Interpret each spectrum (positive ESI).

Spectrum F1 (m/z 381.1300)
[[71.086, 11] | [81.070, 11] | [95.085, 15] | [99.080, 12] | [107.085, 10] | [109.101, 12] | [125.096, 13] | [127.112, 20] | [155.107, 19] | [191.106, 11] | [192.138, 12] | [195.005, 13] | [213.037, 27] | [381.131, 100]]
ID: Tentative composition C20H22NaO6+. Estimated probability 0.65. Retention 3.7 min.
Annotated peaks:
- 381.131: C20H22NaO6+ (precursor)
- 213.037: C7H10NaO6+
- 191.106: C12H15O2+
- 155.107: C9H15O2+
- 127.112: C8H15O+
- 109.101: C8H13+
- 107.085: C8H11+
- 99.080: C6H11O+
- 95.085: C7H11+
- 81.070: C6H9+
- 71.086: C5H11+

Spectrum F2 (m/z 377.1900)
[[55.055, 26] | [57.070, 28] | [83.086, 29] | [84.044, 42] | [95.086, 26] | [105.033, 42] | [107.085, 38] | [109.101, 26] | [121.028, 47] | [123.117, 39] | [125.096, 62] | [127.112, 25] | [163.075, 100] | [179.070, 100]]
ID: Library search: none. No confident formula. By mass alone: 123.117 C9H15+, 109.101 C8H13+, 107.085 C8H11+, 95.086 C7H11+, 84.044 C4H6NO+, 83.086 C6H11+, 57.070 C4H9+, 55.055 C4H7+. Commonly read as 84.044 (glutamate or glutamine fragment), though other structures fit. Retention 3.7 min.

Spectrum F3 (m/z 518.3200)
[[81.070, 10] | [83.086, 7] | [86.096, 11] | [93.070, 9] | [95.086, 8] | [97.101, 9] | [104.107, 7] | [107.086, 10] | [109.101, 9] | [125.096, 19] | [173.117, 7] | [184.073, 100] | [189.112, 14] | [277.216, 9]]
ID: Tentative composition C26H49NO7P+. A better scan would help confirm this. Estimated probability 0.68. Retention 3.7 min.
Annotated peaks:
- 277.216: C18H29O2+
- 189.112: C9H17O4+
- 184.073: C5H15NO4P+
- 173.117: C9H17O3+
- 109.101: C8H13+
- 107.086: C8H11+
- 104.107: C5H14NO+
- 97.101: C7H13+
- 95.086: C7H11+
- 93.070: C7H9+
- 86.096: C5H12N+
- 83.086: C6H11+
- 81.070: C6H9+

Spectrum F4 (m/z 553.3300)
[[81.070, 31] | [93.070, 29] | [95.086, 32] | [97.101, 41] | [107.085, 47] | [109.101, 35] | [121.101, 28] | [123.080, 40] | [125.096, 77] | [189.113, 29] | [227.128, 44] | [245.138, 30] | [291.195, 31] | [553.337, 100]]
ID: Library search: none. Ranked ion formulas (unconfirmed): C37H45O4+ (95% of fragment height). By mass alone: 109.101 C8H13+, 107.085 C8H11+, 97.101 C7H13+, 95.086 C7H11+, 93.070 C7H9+, 81.070 C6H9+. Retention 3.7 min.

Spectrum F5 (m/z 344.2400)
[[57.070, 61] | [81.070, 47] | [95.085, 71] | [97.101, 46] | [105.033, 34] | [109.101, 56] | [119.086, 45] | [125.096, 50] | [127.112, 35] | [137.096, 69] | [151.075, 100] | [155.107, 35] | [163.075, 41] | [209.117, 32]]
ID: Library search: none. No confident formula. By mass alone: 119.086 C9H11+, 109.101 C8H13+, 97.101 C7H13+, 95.085 C7H11+, 81.070 C6H9+, 57.070 C4H9+. Retention 3.7 min.

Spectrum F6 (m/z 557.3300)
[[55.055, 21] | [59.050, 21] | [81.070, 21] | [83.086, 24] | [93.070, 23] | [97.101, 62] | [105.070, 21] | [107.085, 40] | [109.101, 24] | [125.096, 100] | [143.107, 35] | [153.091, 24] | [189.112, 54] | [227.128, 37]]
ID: Tentative composition C29H49O10+. This ion alone may not settle the call. Estimated probability 0.70. Retention 3.7 min.
Annotated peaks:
- 227.128: C12H19O4+
- 189.112: C9H17O4+
- 153.091: C9H13O2+
- 143.107: C8H15O2+
- 109.101: C8H13+
- 107.085: C8H11+
- 105.070: C8H9+
- 97.101: C7H13+
- 93.070: C7H9+
- 83.086: C6H11+
- 81.070: C6H9+
- 59.050: C3H7O+
- 55.055: C4H7+

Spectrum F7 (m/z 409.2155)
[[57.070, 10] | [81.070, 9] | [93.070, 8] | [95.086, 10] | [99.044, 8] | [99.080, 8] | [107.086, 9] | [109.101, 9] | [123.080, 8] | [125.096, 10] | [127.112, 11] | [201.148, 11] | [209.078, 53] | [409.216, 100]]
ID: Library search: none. No confident formula. By mass alone: 109.101 C8H13+, 107.086 C8H11+, 95.086 C7H11+, 93.070 C7H9+, 81.070 C6H9+, 57.070 C4H9+. Retention 3.7 min.

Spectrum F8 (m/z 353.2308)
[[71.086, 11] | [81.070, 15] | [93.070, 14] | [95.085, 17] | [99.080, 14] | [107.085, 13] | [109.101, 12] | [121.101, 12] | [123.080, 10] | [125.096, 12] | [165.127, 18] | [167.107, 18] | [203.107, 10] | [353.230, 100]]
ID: Tentative composition C20H33O5+. Estimated probability 0.74. Retention 3.7 min.
Annotated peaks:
- 353.230: C20H33O5+ (precursor)
- 167.107: C10H15O2+
- 165.127: C11H17O+
- 109.101: C8H13+
- 107.085: C8H11+
- 99.080: C6H11O+
- 95.085: C7H11+
- 93.070: C7H9+
- 81.070: C6H9+
- 71.086: C5H11+

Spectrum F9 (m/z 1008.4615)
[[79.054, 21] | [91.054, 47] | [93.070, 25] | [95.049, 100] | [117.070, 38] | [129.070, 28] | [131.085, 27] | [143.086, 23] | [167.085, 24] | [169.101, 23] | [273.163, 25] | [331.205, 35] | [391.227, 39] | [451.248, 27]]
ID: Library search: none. No confident formula. By mass alone: 169.101 C13H13+, 143.086 C11H11+, 131.085 C10H11+, 129.070 C10H9+, 117.070 C9H9+, 93.070 C7H9+, 91.054 C7H7+, 79.054 C6H7+. Commonly read as 91.054 (benzyl or tropylium), though other structures fit. Retention 3.7 min.

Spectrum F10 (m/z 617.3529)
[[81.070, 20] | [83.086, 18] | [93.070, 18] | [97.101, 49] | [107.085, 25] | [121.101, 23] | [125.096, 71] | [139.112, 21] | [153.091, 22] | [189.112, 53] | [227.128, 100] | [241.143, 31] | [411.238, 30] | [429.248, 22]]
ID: Tentative composition C31H53O12+. Retention 3.7 min.
Annotated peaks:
- 429.248: C22H37O8+
- 411.238: C22H35O7+
- 241.143: C13H21O4+
- 227.128: C12H19O4+
- 189.112: C9H17O4+
- 153.091: C9H13O2+
- 139.112: C9H15O+
- 107.085: C8H11+
- 97.101: C7H13+
- 93.070: C7H9+
- 83.086: C6H11+
- 81.070: C6H9+

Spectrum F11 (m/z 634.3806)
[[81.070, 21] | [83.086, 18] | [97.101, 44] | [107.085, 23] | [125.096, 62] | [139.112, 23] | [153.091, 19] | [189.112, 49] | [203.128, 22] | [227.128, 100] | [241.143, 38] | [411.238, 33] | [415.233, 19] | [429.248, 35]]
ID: Tentative composition C31H56NO12+. Retention 3.7 min.
Annotated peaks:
- 429.248: C22H37O8+
- 415.233: C21H35O8+
- 411.238: C22H35O7+
- 241.143: C13H21O4+
- 227.128: C12H19O4+
- 203.128: C10H19O4+
- 189.112: C9H17O4+
- 153.091: C9H13O2+
- 139.112: C9H15O+
- 107.085: C8H11+
- 97.101: C7H13+
- 83.086: C6H11+
- 81.070: C6H9+

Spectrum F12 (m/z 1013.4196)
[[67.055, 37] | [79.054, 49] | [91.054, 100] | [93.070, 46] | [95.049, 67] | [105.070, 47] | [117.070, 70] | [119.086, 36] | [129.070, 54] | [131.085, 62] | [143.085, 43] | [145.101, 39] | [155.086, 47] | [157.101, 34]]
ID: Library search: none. No confident formula. By mass alone: 157.101 C12H13+, 155.086 C12H11+, 145.101 C11H13+, 143.085 C11H11+, 131.085 C10H11+, 129.070 C10H9+, 119.086 C9H11+, 117.070 C9H9+, 105.070 C8H9+, 93.070 C7H9+, 91.054 C7H7+, 79.054 C6H7+, 67.055 C5H7+. Commonly read as 91.054 (benzyl or tropylium), though other structures fit. Retention 3.7 min.

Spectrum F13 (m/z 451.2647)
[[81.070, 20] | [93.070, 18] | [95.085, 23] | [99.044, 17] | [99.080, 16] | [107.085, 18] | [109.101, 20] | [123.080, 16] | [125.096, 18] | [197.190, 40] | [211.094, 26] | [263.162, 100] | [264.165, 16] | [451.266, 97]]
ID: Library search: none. Ranked ion formulas (unconfirmed): C20H39N2O9+ (95% of fragment height). By mass alone: 109.101 C8H13+, 107.085 C8H11+, 95.085 C7H11+, 93.070 C7H9+, 81.070 C6H9+. Retention 3.8 min.

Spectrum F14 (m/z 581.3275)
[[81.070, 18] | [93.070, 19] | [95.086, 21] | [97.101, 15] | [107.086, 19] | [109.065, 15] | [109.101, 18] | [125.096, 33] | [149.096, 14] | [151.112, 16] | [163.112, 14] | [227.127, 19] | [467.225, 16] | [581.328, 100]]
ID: Tentative composition C29H50NaO10+. This ion alone may not settle the call. Estimated probability 0.62. Retention 3.8 min.
Annotated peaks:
- 581.328: C29H50NaO10+ (precursor)
- 467.225: C22H36NaO9+
- 227.127: C12H19O4+
- 163.112: C11H15O+
- 151.112: C10H15O+
- 149.096: C10H13O+
- 109.101: C8H13+
- 109.065: C7H9O+
- 107.086: C8H11+
- 97.101: C7H13+
- 95.086: C7H11+
- 93.070: C7H9+
- 81.070: C6H9+

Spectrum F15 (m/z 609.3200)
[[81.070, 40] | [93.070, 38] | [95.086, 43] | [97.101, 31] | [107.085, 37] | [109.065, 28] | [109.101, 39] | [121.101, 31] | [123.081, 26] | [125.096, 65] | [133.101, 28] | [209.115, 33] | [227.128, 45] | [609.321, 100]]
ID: Ion C30H50NaO11+, likely [M+Na]+ of C30H50O11; structure open. This ion alone may not settle the call. Estimated probability 0.87. Retention 3.8 min.
Annotated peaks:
- 609.321: C30H50NaO11+ (precursor)
- 227.128: C12H19O4+
- 209.115: C10H18NaO3+
- 133.101: C10H13+
- 109.101: C8H13+
- 109.065: C7H9O+
- 107.085: C8H11+
- 97.101: C7H13+
- 95.086: C7H11+
- 93.070: C7H9+
- 81.070: C6H9+

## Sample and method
Sample origin: Homo sapiens
Acquired on: Q Exactive
Extract: ethanol-water (9:1)
Method: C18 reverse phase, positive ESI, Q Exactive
Time: day 4
Material: oral cavity swab
